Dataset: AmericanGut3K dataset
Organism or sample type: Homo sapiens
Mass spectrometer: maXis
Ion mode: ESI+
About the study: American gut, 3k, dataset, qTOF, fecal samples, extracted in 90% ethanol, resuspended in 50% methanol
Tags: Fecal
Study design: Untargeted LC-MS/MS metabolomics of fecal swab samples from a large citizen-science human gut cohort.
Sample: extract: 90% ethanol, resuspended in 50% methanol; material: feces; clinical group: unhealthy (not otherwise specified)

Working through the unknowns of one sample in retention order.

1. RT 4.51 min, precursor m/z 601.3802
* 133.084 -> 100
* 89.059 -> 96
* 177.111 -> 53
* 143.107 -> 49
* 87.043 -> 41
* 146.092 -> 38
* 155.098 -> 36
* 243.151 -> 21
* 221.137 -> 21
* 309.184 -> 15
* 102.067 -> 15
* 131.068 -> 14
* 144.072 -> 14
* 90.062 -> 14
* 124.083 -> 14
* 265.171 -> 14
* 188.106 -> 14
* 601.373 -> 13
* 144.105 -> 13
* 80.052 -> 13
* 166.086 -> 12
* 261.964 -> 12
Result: Ion formula probably C28H57O13+. This scan alone may not settle the call. Confidence 0.79.
Assigned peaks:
- m/z 87.043 C4H7O2+
- m/z 89.059 C4H9O2+
- m/z 131.068 C6H11O3+
- m/z 133.084 C6H13O3+
- m/z 143.107 C8H15O2+
- m/z 177.111 C8H17O4+
- m/z 221.137 C10H21O5+
- m/z 601.373 C28H57O13+ precursor

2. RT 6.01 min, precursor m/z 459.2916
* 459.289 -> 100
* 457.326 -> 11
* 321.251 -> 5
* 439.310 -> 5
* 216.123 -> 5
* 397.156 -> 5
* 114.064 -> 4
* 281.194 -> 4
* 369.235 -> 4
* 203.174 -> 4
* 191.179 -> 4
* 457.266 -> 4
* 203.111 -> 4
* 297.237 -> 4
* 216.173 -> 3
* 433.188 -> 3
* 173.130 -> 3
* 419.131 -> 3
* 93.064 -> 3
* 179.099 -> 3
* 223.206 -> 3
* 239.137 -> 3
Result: Neutral losses: C6H10O5 to 297.237.

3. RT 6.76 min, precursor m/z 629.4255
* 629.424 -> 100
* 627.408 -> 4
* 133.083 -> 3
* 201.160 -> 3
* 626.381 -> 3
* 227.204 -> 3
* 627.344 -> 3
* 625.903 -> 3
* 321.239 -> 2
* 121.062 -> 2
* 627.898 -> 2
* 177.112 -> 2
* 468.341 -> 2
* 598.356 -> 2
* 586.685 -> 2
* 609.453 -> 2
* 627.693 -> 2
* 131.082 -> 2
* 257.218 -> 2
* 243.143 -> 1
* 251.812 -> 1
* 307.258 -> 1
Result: Ion formula probably C34H61O10+. This scan alone may not settle the call.

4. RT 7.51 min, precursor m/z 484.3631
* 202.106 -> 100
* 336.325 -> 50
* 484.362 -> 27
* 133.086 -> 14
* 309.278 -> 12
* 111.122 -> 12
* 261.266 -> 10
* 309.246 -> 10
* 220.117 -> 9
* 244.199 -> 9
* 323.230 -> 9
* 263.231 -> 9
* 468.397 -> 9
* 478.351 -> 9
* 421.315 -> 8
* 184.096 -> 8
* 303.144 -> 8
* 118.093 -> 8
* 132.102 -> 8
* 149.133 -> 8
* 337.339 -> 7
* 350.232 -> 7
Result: Ion formula probably C27H50NO6+. This scan alone may not settle the call. Confidence 0.79.
Assigned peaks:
- m/z 132.102 C6H14NO2+
- m/z 149.133 C11H17+
- m/z 184.096 C9H14NO3+
- m/z 202.106 C9H16NO4+
- m/z 220.117 C9H18NO5+
- m/z 263.231 C18H31O+
- m/z 309.278 C20H37O2+ loss of C7H13NO4
- m/z 336.325 C22H42NO+ loss of C5H8O5
- m/z 337.339 C23H45O+ loss of C4H5NO5
- m/z 484.362 C27H50NO6+ precursor

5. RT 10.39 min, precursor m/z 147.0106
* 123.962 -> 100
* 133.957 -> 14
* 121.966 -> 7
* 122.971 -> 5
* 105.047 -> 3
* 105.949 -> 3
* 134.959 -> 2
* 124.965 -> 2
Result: Likely inorganic or metal-containing ion. Confidence 0.80.
